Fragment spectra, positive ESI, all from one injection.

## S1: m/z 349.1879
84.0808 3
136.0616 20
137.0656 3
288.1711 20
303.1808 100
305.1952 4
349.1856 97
Low-mass fragments fit 136.0616 C5H6N5+. Often a marker: 136.0616 (protonated adenine); isomers are possible. Formula candidates: C17H25N4O4+ 0.14. RT 2.0 min.

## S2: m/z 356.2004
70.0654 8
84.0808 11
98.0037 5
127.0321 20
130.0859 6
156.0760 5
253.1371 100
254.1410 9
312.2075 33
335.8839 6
Low-mass fragments fit 156.0760 C6H10N3O2+, 84.0808 C5H10N+, 70.0654 C4H8N+. RT 2.0 min.

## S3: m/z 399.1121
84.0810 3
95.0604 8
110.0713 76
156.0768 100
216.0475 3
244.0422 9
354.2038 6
Formula candidates: C19H19N4O4S+ 0.70. If right, neutral C19H18N4O4S, [M+H]+. Assuming C19H19N4O4S+: fragment formulas: 244.0422 C13H10NO2S+, 156.0768 C6H10N3O2+, 110.0713 C5H8N3+, 95.0604 C5H7N2+. RT 2.1 min.

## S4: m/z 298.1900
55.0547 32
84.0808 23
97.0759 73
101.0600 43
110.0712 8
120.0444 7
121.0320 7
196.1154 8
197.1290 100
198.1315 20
Low-mass fragments fit 110.0712 C5H8N3+, 97.0759 C5H9N2+, 84.0808 C5H10N+, 55.0547 C4H7+. Often a marker: 84.0808 (lysine or pipecolate immonium); isomers are possible. RT 2.1 min.

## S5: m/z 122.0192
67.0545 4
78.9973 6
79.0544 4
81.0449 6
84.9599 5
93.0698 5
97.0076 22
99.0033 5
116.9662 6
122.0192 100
Unknown. RT 2.1 min.

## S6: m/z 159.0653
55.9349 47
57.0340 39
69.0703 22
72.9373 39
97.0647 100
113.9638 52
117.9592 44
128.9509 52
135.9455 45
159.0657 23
Low-mass fragments fit 97.0647 C6H9O+, 69.0703 C5H9+, 57.0340 C3H5O+. RT 2.1 min.

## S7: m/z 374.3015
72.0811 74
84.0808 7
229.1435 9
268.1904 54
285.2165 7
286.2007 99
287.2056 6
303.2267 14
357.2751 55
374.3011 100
C19H40N3O4+; most likely C19H39N3O4 as [M+H]+. No structure assigned. Estimated probability 0.80. RT 2.1 min.
Candidates for C19H39N3O4 [M+H]+, with the chance of each: NCCCCNCCCNC(=O)CCCCCCCC(=O)OCCCO (in silico) 0.09; NCCCCNCCCNC(=O)CC(O)CCCCCCCCC(=O)O (in silico) 0.04; something else 0.87
Fragment ions: 72.0811 C4H10N+; 84.0808 C5H10N+; 229.1435 C12H21O4+ (loss of C7H19N3); 285.2165 C15H29N2O3+ (loss of C4H11NO); 286.2007 C15H28NO4+ (loss of C4H12N2); 303.2267 C15H31N2O4+ (loss of C4H9N); 357.2751 C19H37N2O4+ (loss of NH3); 374.3011 C19H40N3O4+ (precursor)

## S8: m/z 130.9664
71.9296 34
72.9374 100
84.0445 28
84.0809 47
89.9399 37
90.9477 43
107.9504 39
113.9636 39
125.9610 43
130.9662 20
Reads as inorganic or metal-containing ion. Estimated probability 0.80. RT 2.1 min.

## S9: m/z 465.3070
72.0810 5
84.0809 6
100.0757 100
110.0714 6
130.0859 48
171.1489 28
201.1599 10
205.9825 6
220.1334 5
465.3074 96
Ion formula probably C24H41N4O5+. This scan alone may not settle the call. Estimated probability 0.74. RT 2.1 min.
Fragment ions: 72.0810 C4H10N+; 84.0809 C5H10N+; 100.0757 C5H10NO+; 110.0714 C5H8N3+; 130.0859 C6H12NO2+; 171.1489 C9H19N2O+; 201.1599 C10H21N2O2+; 220.1334 C13H18NO2+; 465.3074 C24H41N4O5+ (precursor)

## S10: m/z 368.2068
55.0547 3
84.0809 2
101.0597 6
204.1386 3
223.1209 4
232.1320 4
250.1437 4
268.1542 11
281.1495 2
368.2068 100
Low-mass fragments fit 101.0597 C5H9O2+, 84.0809 C5H10N+, 55.0547 C4H7+. Often a marker: 84.0809 (lysine or pipecolate immonium); isomers are possible. RT 2.1 min.

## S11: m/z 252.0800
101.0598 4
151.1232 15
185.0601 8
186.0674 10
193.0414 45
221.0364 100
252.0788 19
Ion formula probably C13H15ClNO2+. Estimated probability 0.63. RT 2.1 min.
Fragment ions: 101.0598 C5H9O2+ (loss of C8H6ClN); 186.0674 C9H13ClNO+ (loss of C4H2O); 193.0414 C11H10ClO+ (loss of C2H5NO); 221.0364 C12H10ClO2+ (loss of CH5N); 252.0788 C13H15ClNO2+ (precursor)

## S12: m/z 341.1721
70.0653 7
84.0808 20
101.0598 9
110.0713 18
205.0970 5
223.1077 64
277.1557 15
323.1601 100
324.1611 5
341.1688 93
Ion formula probably C16H25N2O6+. This scan alone may not settle the call. Estimated probability 0.79. RT 2.1 min.
Candidates for C16H24N2O6 [M+H]+, with the chance of each: Miridesap, O=C(O)C1CCCN1C(=O)CCCCC(=O)N1CCCC1C(=O)O 0.41; something else 0.59
Fragment ions: 70.0653 C4H8N+; 84.0808 C5H10N+; 101.0598 C5H9O2+; 205.0970 C11H13N2O2+ (loss of C5H12O4); 223.1077 C11H15N2O3+ (loss of C5H10O3); 277.1557 C15H21N2O3+ (loss of CH2O2 + H2O); 323.1601 C16H23N2O5+ (loss of H2O); 341.1688 C16H25N2O6+ (precursor)

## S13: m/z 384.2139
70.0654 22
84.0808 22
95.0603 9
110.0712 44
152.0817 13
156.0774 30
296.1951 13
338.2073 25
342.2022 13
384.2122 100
Ion formula probably C18H30N3O6+. This scan alone may not settle the call. Estimated probability 0.61. RT 2.1 min.
Fragment ions: 70.0654 C4H8N+; 84.0808 C5H10N+; 95.0603 C5H7N2+; 110.0712 C5H8N3+; 152.0817 C7H10N3O+; 156.0774 C6H10N3O2+; 338.2073 C17H28N3O4+ (loss of CH2O2); 342.2022 C16H28N3O5+ (loss of C2H2O); 384.2122 C18H30N3O6+ (precursor)

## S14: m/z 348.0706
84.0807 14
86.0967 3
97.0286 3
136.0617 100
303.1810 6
Likely adenosine 5'-monophosphate, Nc1ncnc2c1ncn2C1OC(COP(=O)(O)O)C(O)C1O (C10H14N5O7P, [M+H]+). Likely class: Purine nucleotides. Estimated probability 0.78. RT 2.1 min.
Candidates for C10H14N5O7P [M+H]+, with the chance of each: adenosine 5'-monophosphate, Nc1ncnc2c1ncn2C1OC(COP(=O)(O)O)C(O)C1O 0.78; something else 0.22
Fragment ions: 84.0807 C5H10N+; 136.0617 C5H6N5+ protonated adenine

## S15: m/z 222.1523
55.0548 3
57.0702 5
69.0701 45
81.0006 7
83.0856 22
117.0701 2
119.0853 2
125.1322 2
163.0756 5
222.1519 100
Formula candidates: C10H24NO2S+ 0.58. Assuming C10H24NO2S+: fragments: 125.1322 C9H17+, 83.0856 C6H11+, 81.0006 CH5O2S+, 69.0701 C5H9+, 57.0702 C4H9+, 55.0548 C4H7+. RT 2.1 min.

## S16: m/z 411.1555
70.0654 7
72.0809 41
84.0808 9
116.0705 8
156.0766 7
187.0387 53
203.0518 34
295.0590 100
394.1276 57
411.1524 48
Low-mass fragments fit 156.0766 C6H10N3O2+, 116.0705 C5H10NO2+, 84.0808 C5H10N+, 72.0809 C4H10N+, 70.0654 C4H8N+. Formula candidates: C14H27N4O8S+ 0.16. RT 2.1 min.

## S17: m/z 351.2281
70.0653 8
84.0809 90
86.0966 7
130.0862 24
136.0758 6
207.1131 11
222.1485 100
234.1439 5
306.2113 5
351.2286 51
Formula candidates: C19H31N2O4+ 0.68. If right, neutral C19H30N2O4, [M+H]+. Assuming C19H31N2O4+: assigned ions: 222.1485 C13H20NO2+, 207.1131 C11H15N2O2+, 136.0758 C8H10NO+, 130.0862 C6H12NO2+, 86.0966 C5H12N+, 84.0809 C5H10N+, 70.0653 C4H8N+. RT 2.2 min.

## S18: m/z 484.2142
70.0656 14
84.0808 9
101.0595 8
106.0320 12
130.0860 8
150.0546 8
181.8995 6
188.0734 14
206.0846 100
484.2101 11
Formula candidates: C27H34NO5S+ 0.74. If right, neutral C27H33NO5S, [M+H]+. Assuming C27H34NO5S+: main product ions: 206.0846 C8H16NO3S+, 188.0734 C8H14NO2S+, 150.0546 C8H8NO2+, 130.0860 C6H12NO2+, 106.0320 C3H8NOS+, 101.0595 C5H9O2+, 84.0808 C5H10N+, 70.0656 C4H8N+. RT 2.2 min.

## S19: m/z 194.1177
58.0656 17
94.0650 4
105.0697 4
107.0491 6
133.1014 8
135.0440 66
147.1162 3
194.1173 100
[M]+ of C11H16NO2; a weak lead is (4-carboxyphenyl)methyl-trimethylazanium, C[N+](C)(C)Cc1ccc(C(=O)O)cc1 or something close to it. Estimated probability 0.52. RT 2.2 min.
Candidates for C11H16NO2 [M]+, with the chance of each: (4-carboxyphenyl)methyl-trimethylazanium, C[N+](C)(C)Cc1ccc(C(=O)O)cc1 0.48; (3-carboxyphenyl)methyl-trimethylazanium, C[N+](C)(C)Cc1cccc(C(=O)O)c1 0.06; something else 0.46
Fragment ions: 58.0656 C3H8N+ (loss of C8H8O2); 94.0650 C6H8N+ (loss of C5H8O2); 105.0697 C8H9+ (loss of C3H7NO2); 107.0491 C7H7O+ (loss of C4H9NO); 133.1014 C10H13+ (loss of CH3NO2); 135.0440 C8H7O2+ (loss of C3H9N); 194.1173 C11H16NO2+ (precursor)

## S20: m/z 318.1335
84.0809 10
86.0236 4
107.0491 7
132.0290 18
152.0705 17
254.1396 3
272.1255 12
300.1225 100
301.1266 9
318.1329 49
Ion formula probably C17H20NO5+. This scan alone may not settle the call. Estimated probability 0.70. RT 2.2 min.
Fragment ions: 84.0809 C5H10N+; 107.0491 C7H7O+; 132.0290 C4H6NO4+ (loss of C13H14O); 152.0705 C8H10NO2+ (loss of C9H10O3); 300.1225 C17H18NO4+ (loss of H2O); 318.1329 C17H20NO5+ (precursor)

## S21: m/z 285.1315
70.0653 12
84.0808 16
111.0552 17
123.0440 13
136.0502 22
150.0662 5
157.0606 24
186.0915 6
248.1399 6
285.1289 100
Low-mass fragments fit 123.0440 C7H7O2+, 111.0552 C5H7N2O+, 84.0808 C5H10N+, 70.0653 C4H8N+. Often a marker: 84.0808 (lysine or pipecolate immonium), 70.0653 (proline immonium); isomers are possible. RT 2.2 min.

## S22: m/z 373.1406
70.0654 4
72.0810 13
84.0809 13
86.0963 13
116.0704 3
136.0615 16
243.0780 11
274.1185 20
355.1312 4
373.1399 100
Mass differences fit H2O to 355.1312. Low-mass fragments fit 136.0615 C5H6N5+, 116.0704 C5H10NO2+, 86.0963 C5H12N+, 84.0809 C5H10N+, 72.0810 C4H10N+, 70.0654 C4H8N+. Often a marker: 136.0615 (protonated adenine), 86.0963 (leucine or isoleucine immonium), 84.0809 (lysine or pipecolate immonium); isomers are possible. Formula candidates: C20H17N6O2+ 0.37. RT 2.2 min.

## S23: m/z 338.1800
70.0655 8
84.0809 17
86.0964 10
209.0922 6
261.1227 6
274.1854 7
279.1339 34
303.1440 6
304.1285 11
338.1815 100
Mass differences fit H2O + NH3 to 303.1440. Low-mass fragments fit 86.0964 C5H12N+, 84.0809 C5H10N+, 70.0655 C4H8N+. Often a marker: 86.0964 (leucine or isoleucine immonium), 84.0809 (lysine or pipecolate immonium), 70.0655 (proline immonium); isomers are possible. RT 2.2 min.

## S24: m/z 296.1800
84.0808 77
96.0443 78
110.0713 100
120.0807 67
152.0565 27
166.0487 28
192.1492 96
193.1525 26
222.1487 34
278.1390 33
Low-mass fragments fit 120.0807 C8H10N+, 110.0713 C5H8N3+, 96.0443 C5H6NO+, 84.0808 C5H10N+. Often a marker: 120.0807 (phenylalanine immonium), 110.0713 (histidine immonium), 84.0808 (lysine or pipecolate immonium); isomers are possible. RT 2.2 min.

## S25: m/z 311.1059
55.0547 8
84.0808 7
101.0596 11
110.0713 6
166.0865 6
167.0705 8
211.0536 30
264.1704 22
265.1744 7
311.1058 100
Low-mass fragments fit 166.0865 C9H12NO2+, 110.0713 C5H8N3+, 101.0596 C5H9O2+, 84.0808 C5H10N+, 55.0547 C4H7+. Often a marker: 110.0713 (histidine immonium), 84.0808 (lysine or pipecolate immonium); isomers are possible. RT 2.2 min.

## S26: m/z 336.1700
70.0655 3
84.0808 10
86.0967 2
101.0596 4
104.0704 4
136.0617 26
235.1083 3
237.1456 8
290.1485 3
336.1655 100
Low-mass fragments fit 136.0617 C5H6N5+, 104.0704 C4H10NO2+, 101.0596 C5H9O2+, 86.0967 C5H12N+, 84.0808 C5H10N+, 70.0655 C4H8N+. Often a marker: 136.0617 (protonated adenine), 84.0808 (lysine or pipecolate immonium); isomers are possible. RT 2.2 min.

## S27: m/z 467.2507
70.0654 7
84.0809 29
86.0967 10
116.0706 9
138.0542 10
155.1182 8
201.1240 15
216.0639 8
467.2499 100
Ion formula probably C22H35N4O7+. This scan alone may not settle the call. Estimated probability 0.72. RT 2.2 min.
Fragment ions: 70.0654 C4H8N+; 84.0809 C5H10N+; 86.0967 C5H12N+; 116.0706 C5H10NO2+; 138.0542 C7H8NO2+; 155.1182 C8H15N2O+; 201.1240 C9H17N2O3+; 216.0639 C10H8N4O2+•; 467.2499 C22H35N4O7+ (precursor)

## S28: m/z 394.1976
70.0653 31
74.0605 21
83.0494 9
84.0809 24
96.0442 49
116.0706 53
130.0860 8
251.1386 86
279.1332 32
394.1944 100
Low-mass fragments fit 130.0860 C6H12NO2+, 116.0706 C5H10NO2+, 96.0442 C5H6NO+, 84.0809 C5H10N+, 83.0494 C5H7O+, 74.0605 C3H8NO+, 70.0653 C4H8N+. Often a marker: 84.0809 (lysine or pipecolate immonium), 70.0653 (proline immonium); isomers are possible. Formula candidates: C19H28N3O6+ 0.37. RT 2.3 min.

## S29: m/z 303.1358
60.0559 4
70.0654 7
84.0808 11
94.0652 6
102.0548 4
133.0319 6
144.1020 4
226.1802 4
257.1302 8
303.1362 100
Mass differences fit CH2O2 to 257.1302. Low-mass fragments fit 144.1020 C7H14NO2+, 102.0548 C4H8NO2+, 94.0652 C6H8N+, 84.0808 C5H10N+, 70.0654 C4H8N+. Often a marker: 84.0808 (lysine or pipecolate immonium), 70.0654 (proline immonium); isomers are possible. RT 2.3 min.

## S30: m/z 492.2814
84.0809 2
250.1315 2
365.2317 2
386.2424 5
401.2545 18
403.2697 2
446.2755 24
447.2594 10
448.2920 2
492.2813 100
C24H38N5O6+; most likely C24H37N5O6 as [M+H]+. No structure assigned. Estimated probability 0.74. RT 2.3 min.
Candidates for C24H37N5O6 [M+H]+, with the chance of each: O=COCN1CCCN2CCN(CC(=O)O)CCCN(CC1)CC(Cc1ccc([N+](=O)[O-])cc1)C2 0.35; something else 0.65
Fragment ions: 84.0809 C5H10N+; 365.2317 C21H33O5+ (loss of C3H5N5O); 386.2424 C22H32N3O3+ (loss of C2H6N2O3); 401.2545 C22H33N4O3+ (loss of C2H5NO3); 403.2697 C22H35N4O3+ (loss of C2H3NO3); 446.2755 C23H36N5O4+ (loss of CH2O2); 447.2594 C23H35N4O5+ (loss of CH3NO); 448.2920 C23H38N5O4+ (loss of CO2); 492.2813 C24H38N5O6+ (precursor)

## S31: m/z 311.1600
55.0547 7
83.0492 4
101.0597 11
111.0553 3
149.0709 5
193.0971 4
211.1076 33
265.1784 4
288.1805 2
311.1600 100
Low-mass fragments fit 111.0553 C5H7N2O+, 101.0597 C5H9O2+, 83.0492 C5H7O+, 55.0547 C4H7+. Formula candidates: C15H23N2O5+ 0.38. RT 2.3 min.

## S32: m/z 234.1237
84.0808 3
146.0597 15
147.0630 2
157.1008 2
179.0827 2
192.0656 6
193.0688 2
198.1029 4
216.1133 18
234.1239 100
Ion formula probably C12H16N3O2+. Estimated probability 0.51. RT 2.3 min.
Fragment ions: 84.0808 C5H10N+ (loss of C7H6N2O2); 146.0597 C9H8NO+ (loss of C3H8N2O); 198.1029 C12H12N3+ (loss of 2 H2O); 216.1133 C12H14N3O+ (loss of H2O); 234.1239 C12H16N3O2+ (precursor)

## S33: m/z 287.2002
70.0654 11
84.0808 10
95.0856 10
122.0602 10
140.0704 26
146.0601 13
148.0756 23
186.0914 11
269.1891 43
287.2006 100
Mass differences fit H2O to 269.1891. Low-mass fragments fit 95.0856 C7H11+, 84.0808 C5H10N+, 70.0654 C4H8N+. Often a marker: 84.0808 (lysine or pipecolate immonium), 70.0654 (proline immonium); isomers are possible. RT 2.3 min.

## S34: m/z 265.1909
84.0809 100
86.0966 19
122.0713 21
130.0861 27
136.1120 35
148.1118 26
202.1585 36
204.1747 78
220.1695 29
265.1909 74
Ion formula probably C15H25N2O2+. Likely class: Carboxylic acids and derivatives. Estimated probability 0.79. RT 2.3 min.
Fragment ions: 84.0809 C5H10N+ (loss of C10H15NO2); 86.0966 C5H12N+ (loss of C10H13NO2); 130.0861 C6H12NO2+ (loss of C9H13N); 136.1120 C9H14N+ (loss of C6H11NO2); 148.1118 C10H14N+ (loss of C5H11NO2); 202.1585 C14H20N+ (loss of CH5NO2); 204.1747 C14H22N+ (loss of CH3NO2); 220.1695 C14H22NO+ (loss of CH3NO); 265.1909 C15H25N2O2+ (precursor)

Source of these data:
Species: Mus musculus
Mass spectrometer: Q Exactive
Strain: C57BL/6N
Treatment: BBS (control)
Method: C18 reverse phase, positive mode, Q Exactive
Extract: methanol-water (1:1)
Time: surgery
Latitude and longitude as deposited: 42.06 N, 87.67 W
Material: stool
Sleep: ad libitum
Project: ONR Primary - Stool
